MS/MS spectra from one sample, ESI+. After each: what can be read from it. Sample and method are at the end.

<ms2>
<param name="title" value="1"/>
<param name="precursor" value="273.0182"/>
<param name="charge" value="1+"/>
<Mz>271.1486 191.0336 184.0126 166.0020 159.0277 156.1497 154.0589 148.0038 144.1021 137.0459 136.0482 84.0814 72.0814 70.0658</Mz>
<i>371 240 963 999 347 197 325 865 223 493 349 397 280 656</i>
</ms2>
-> The ion is C4H14N2NaO6S2+. Another ion of the same compound would help confirm this. Retention 0.3 min.

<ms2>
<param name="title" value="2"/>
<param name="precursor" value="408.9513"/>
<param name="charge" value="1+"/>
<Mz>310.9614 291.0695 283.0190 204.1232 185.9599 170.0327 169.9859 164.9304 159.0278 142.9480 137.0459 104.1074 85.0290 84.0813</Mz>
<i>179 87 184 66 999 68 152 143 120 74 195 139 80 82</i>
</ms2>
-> Reads as inorganic or metal-containing ion. This scan alone may not settle the call. (p = 0.78). Retention 0.4 min.

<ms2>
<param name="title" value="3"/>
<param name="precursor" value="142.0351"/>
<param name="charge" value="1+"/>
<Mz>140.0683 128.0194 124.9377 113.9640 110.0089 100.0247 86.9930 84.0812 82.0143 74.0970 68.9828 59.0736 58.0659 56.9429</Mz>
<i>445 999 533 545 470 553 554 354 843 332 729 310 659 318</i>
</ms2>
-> Reads as inorganic or metal-containing ion. This scan alone may not settle the call. (p = 0.78). Retention 0.3 min.

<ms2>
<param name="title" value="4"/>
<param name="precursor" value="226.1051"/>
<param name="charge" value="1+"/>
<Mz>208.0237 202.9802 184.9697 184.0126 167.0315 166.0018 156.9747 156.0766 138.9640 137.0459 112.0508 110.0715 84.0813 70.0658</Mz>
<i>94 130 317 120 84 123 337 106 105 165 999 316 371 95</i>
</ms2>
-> Best ion formula, uncertain: C9H17NNaO4+. Another ion of the same compound would help confirm this. (p = 0.75). Retention 0.3 min.
Fragment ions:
70.0658 = C4H8N+ loss of C5H9NaO4
84.0813 = C5H10N+ loss of C4H7NaO4
167.0315 = C6H8NaO4+ loss of C3H9N

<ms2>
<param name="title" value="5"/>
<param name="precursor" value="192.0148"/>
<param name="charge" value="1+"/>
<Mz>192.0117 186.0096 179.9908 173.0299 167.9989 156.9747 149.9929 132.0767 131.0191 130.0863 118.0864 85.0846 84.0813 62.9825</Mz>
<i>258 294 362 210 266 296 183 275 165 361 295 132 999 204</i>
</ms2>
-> No confident match or formula. Retention 0.3 min.

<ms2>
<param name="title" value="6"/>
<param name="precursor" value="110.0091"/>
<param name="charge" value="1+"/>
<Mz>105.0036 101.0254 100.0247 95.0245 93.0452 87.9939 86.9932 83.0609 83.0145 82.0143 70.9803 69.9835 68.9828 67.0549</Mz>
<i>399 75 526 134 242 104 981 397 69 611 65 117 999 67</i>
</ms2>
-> Likely magnesium adduct ion: MgC3H4NO2+. (p = 0.80). Retention 0.3 min.

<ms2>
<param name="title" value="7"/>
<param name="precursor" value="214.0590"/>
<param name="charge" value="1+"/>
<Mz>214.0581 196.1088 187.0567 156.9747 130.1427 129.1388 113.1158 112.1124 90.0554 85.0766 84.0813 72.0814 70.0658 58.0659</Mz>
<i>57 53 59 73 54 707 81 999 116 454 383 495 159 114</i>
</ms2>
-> Best ion formula, uncertain: C6H13KN3O3+. The call may need more than this one scan. (p = 0.77). Retention 0.3 min.
Fragment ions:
58.0659 = C3H8N+ loss of C3H5KN2O3
70.0658 = C4H8N+ loss of C2H5KN2O3
72.0814 = C4H10N+ loss of C2H3KN2O3
84.0813 = C5H10N+ loss of CH3KN2O3
85.0766 = C4H9N2+ loss of C2H4KNO3
90.0554 = C3H8NO2+ loss of C3H5KN2O
214.0581 = C6H13KN3O3+ precursor

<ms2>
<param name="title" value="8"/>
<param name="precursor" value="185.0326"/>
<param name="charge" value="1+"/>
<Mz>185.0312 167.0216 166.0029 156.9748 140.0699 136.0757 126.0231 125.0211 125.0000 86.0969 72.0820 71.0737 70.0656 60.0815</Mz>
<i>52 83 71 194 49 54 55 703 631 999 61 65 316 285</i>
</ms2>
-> Best ion formula, uncertain: C5H10KN2O3+. Another ion of the same compound would help confirm this. Retention 0.3 min.

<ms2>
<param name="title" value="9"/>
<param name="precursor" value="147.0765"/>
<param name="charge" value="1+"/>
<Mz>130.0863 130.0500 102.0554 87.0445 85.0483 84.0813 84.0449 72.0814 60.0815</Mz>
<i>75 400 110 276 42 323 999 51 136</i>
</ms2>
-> [M+H]+ of C5H10N2O3, probably Glutamine, NC(=O)CCC(N)C(=O)O. Likely class: Carboxylic acids and derivatives. (p = 0.88). Retention 0.3 min.
Candidates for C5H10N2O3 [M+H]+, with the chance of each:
Glutamine, NC(=O)CCC(N)C(=O)O: 88%
other: 12%
Fragment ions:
60.0815 = C3H10N+ loss of C2HNO3
72.0814 = C4H10N+ loss of CHNO3
84.0449 = C4H6NO+ loss of CH5NO2
87.0445 = C4H7O2+ loss of CH4N2O
102.0554 = C4H8NO2+ loss of CH3NO
130.0500 = C5H8NO3+ loss of NH3

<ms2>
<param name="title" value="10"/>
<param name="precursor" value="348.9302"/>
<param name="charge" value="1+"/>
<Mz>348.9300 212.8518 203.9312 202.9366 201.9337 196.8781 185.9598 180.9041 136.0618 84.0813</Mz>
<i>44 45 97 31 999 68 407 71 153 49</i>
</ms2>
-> Reads as inorganic or metal-containing ion. (p = 0.80). Retention 0.3 min.

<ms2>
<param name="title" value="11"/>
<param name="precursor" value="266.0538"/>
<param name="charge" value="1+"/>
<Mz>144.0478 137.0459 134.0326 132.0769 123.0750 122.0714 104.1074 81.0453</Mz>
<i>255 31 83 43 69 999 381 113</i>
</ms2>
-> Fragments with one fitting formula: 122.0714 C6H8N3+, 81.0453 C4H5N2+. Retention 0.3 min.

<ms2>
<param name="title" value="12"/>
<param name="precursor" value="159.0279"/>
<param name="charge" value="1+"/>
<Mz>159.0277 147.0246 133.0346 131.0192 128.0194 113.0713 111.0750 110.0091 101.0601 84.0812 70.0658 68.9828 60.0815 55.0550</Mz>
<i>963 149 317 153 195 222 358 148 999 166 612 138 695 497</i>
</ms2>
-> Fragments with one fitting formula: 55.0550 C4H7+. Retention 0.3 min.

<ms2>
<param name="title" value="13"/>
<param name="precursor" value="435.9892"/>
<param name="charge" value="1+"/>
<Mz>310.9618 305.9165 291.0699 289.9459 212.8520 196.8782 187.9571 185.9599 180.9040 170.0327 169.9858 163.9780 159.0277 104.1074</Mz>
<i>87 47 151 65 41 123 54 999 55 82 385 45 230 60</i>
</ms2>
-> Reads as inorganic or metal-containing ion. (p = 0.80). Retention 0.3 min.

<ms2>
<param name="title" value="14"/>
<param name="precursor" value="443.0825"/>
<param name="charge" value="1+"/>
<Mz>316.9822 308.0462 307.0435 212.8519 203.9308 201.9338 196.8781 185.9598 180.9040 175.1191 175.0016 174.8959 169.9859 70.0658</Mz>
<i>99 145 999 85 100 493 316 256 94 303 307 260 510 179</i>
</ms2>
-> Reads as inorganic or metal-containing ion. (p = 0.80). Retention 0.3 min.

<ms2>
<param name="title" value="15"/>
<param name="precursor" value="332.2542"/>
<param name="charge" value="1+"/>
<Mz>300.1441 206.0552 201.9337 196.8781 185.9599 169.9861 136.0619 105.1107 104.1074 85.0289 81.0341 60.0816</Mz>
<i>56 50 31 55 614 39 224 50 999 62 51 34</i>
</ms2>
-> Fragments with one fitting formula: 104.1074 C5H14NO+, 85.0289 C4H5O2+, 81.0341 C5H5O+. Often a marker: 104.1074 (choline); isomers are possible. Retention 0.4 min.

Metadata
Sample origin: Mus musculus
Instrument: Q Exactive
Study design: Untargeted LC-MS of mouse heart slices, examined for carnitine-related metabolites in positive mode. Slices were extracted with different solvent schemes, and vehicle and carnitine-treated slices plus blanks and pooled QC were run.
Sample metadata: material: heart slices; latitude and longitude as deposited: 35.19 N, 97.44 W; method: C8 column, positive mode, Q Exactive; extract: aqueous only, no organic extraction
Data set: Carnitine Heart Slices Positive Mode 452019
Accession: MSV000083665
